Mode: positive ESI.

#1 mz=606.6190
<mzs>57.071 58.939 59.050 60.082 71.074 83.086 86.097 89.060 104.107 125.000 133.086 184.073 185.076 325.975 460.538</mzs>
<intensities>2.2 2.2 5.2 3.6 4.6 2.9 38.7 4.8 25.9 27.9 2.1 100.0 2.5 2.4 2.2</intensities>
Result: Small ions: 104.107 C5H14NO+, 86.097 C5H12N+, 59.050 C3H7O+. Possible markers: 104.107 (choline). Formula: undetermined. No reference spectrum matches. RT = 8.7 min

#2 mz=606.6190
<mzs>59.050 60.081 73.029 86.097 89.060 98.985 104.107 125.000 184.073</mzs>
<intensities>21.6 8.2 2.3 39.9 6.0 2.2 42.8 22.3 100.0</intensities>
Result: Small ions: 104.107 C5H14NO+, 89.060 C4H9O2+, 86.097 C5H12N+, 60.081 C3H10N+, 59.050 C3H7O+. Possible markers: 104.107 (choline). Formula: undetermined. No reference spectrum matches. RT = 8.7 min

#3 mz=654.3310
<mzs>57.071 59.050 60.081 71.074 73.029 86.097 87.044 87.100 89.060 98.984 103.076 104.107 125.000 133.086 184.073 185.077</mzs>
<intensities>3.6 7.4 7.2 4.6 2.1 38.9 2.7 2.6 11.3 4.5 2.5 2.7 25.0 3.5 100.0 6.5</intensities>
<assignment>"" "C3H7O+" "" "" "" "" "" "" "" "H4O4P+" "" "" "C2H6O4P+" "" "" ""</assignment>
Result: Ion formula probably C33H54NO8P2+. A better scan would help confirm this. Confidence 0.67. RT = 8.7 min

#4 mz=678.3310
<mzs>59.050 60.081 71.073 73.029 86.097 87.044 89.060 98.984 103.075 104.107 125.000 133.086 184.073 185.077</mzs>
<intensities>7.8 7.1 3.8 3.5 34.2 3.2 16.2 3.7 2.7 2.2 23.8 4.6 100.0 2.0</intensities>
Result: Small ions: 89.060 C4H9O2+, 86.097 C5H12N+, 60.081 C3H10N+, 59.050 C3H7O+. Possible markers: 89.060 (polyethylene glycol unit). Formula: undetermined. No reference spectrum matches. RT = 8.7 min

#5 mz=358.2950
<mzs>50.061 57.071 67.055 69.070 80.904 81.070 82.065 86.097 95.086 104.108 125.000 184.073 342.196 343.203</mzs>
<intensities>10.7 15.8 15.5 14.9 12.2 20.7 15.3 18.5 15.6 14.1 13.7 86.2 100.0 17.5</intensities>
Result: Small ions: 104.108 C5H14NO+, 95.086 C7H11+, 86.097 C5H12N+, 82.065 C5H8N+, 81.070 C6H9+, 69.070 C5H9+, 67.055 C5H7+, 57.071 C4H9+. Formula: undetermined. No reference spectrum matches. RT = 8.7 min

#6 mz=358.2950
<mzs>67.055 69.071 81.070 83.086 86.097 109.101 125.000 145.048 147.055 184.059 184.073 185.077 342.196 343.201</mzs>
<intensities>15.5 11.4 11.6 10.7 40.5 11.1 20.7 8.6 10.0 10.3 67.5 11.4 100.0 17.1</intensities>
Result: Small ions: 86.097 C5H12N+, 83.086 C6H11+, 81.070 C6H9+, 69.071 C5H9+, 67.055 C5H7+. Formula: undetermined. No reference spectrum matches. RT = 8.7 min

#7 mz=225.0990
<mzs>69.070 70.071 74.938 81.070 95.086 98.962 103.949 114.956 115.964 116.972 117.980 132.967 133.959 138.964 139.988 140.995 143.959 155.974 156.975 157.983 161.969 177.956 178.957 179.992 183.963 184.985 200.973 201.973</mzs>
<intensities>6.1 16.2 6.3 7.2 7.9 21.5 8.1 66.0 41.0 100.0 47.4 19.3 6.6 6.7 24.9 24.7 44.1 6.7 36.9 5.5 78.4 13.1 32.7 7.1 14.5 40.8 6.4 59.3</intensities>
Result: Likely inorganic or metal-containing ion. Confidence 0.80. RT = 8.7 min

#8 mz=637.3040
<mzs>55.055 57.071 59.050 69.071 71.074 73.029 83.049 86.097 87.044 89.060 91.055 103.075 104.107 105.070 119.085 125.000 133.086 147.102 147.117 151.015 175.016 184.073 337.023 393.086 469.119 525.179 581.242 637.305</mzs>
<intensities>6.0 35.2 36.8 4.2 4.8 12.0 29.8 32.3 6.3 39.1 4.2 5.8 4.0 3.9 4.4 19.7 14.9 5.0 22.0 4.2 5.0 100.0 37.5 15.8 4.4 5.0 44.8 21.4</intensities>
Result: Precursor loses C4H8 to 581.242. Small ions: 89.060 C4H9O2+, 87.044 C4H7O2+, 86.097 C5H12N+, 73.029 C3H5O2+, 59.050 C3H7O+, 57.071 C4H9+, 55.055 C4H7+. Possible markers: 89.060 (polyethylene glycol unit). Formula: undetermined. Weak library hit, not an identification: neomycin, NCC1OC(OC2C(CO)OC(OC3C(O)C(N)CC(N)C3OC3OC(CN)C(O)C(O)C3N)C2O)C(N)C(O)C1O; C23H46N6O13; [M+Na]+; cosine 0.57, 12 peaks. RT = 8.7 min

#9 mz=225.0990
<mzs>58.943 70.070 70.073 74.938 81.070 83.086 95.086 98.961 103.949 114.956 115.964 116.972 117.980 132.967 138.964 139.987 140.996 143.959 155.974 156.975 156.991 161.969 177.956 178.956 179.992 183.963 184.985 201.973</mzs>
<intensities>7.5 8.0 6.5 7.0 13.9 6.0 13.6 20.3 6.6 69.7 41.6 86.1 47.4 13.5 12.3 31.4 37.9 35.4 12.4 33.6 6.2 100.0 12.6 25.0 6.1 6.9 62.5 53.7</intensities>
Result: Likely inorganic or metal-containing ion. A better scan would help confirm this. Confidence 0.78. RT = 8.7 min

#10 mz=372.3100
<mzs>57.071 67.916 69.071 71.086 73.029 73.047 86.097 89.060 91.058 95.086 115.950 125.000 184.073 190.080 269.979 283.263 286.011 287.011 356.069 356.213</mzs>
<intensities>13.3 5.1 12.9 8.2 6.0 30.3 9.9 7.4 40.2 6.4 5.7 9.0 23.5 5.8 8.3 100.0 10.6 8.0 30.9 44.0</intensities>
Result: Ion formula probably C21H42NO4+. A better scan would help confirm this. RT = 8.7 min

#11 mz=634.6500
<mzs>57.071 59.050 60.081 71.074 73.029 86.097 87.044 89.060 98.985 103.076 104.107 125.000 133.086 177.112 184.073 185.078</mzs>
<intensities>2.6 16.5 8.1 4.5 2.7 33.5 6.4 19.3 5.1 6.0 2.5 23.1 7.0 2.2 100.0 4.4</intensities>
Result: Small ions: 89.060 C4H9O2+, 87.044 C4H7O2+, 86.097 C5H12N+, 60.081 C3H10N+, 59.050 C3H7O+. Possible markers: 89.060 (polyethylene glycol unit). Formula: undetermined. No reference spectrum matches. RT = 8.7 min

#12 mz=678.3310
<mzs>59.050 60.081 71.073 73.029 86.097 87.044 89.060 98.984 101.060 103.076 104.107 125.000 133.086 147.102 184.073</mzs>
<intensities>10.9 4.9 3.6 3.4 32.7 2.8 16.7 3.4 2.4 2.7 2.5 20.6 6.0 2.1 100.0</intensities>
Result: Small ions: 89.060 C4H9O2+, 86.097 C5H12N+, 59.050 C3H7O+. Possible markers: 89.060 (polyethylene glycol unit). Formula: undetermined. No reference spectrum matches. RT = 8.7 min

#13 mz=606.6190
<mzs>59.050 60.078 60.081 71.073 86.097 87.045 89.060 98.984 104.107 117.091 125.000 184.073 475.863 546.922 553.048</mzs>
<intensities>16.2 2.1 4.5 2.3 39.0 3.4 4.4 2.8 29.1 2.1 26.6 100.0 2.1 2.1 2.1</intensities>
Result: Small ions: 104.107 C5H14NO+, 86.097 C5H12N+, 59.050 C3H7O+. Possible markers: 104.107 (choline). Formula: undetermined. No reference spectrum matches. RT = 8.7 min

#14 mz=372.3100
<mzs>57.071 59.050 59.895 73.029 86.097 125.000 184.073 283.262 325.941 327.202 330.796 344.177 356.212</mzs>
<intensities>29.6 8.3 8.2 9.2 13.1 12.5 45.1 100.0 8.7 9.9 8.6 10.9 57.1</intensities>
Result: Small ions: 86.097 C5H12N+, 73.029 C3H5O2+, 59.050 C3H7O+, 57.071 C4H9+. Formula: undetermined. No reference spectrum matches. RT = 8.7 min

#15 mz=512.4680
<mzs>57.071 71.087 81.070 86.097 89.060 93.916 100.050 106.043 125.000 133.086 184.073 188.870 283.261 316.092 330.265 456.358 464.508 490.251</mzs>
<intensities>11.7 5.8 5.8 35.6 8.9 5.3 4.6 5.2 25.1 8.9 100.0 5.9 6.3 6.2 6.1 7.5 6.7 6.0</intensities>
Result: Small ions: 89.060 C4H9O2+, 86.097 C5H12N+, 81.070 C6H9+, 71.087 C5H11+, 57.071 C4H9+. Formula: undetermined. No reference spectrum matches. RT = 8.7 min

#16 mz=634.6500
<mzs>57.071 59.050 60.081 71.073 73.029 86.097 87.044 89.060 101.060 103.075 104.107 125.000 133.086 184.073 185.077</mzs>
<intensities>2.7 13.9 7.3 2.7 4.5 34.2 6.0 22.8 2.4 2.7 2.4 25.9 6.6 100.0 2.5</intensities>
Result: Small ions: 89.060 C4H9O2+, 87.044 C4H7O2+, 86.097 C5H12N+, 60.081 C3H10N+, 59.050 C3H7O+. Possible markers: 89.060 (polyethylene glycol unit). Formula: undetermined. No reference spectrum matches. RT = 8.7 min

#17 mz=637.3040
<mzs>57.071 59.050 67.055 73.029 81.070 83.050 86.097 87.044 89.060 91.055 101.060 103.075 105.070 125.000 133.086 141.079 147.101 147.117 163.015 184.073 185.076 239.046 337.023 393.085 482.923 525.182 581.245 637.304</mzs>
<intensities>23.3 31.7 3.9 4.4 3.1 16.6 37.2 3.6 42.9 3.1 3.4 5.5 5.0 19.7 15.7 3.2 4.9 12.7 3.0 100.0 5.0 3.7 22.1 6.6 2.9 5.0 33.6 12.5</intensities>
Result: Precursor loses C4H8 to 581.245. Small ions: 89.060 C4H9O2+, 86.097 C5H12N+, 59.050 C3H7O+, 57.071 C4H9+. Possible markers: 89.060 (polyethylene glycol unit). Formula: undetermined. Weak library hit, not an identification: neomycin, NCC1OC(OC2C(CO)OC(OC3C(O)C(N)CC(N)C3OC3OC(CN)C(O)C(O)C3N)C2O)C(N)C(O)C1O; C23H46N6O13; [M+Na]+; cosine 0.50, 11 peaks. RT = 8.7 min

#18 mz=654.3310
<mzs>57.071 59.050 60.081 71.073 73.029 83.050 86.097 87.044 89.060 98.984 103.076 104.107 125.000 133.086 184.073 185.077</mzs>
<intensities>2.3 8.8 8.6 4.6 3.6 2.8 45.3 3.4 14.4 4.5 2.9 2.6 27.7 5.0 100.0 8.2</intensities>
<assignment>"" "C3H7O+" "" "" "" "" "" "" "" "H4O4P+" "" "" "C2H6O4P+" "" "" ""</assignment>
Result: Ion formula probably C33H54NO8P2+. A better scan would help confirm this. Confidence 0.63. RT = 8.7 min

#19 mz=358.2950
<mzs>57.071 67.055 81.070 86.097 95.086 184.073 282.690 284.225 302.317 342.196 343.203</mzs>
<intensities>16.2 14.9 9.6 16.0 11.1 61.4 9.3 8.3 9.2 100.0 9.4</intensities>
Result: Small ions: 95.086 C7H11+, 86.097 C5H12N+, 81.070 C6H9+, 67.055 C5H7+, 57.071 C4H9+. Formula: undetermined. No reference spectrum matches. RT = 8.7 min

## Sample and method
Mass spectrometer: Q Exactive
Preparation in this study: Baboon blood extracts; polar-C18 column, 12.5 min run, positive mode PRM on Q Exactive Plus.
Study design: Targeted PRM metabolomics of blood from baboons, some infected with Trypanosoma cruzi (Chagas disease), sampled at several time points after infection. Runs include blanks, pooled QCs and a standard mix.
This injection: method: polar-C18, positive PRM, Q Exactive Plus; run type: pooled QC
Project: Massive UTEP BB Pos PRM 04192019
Repository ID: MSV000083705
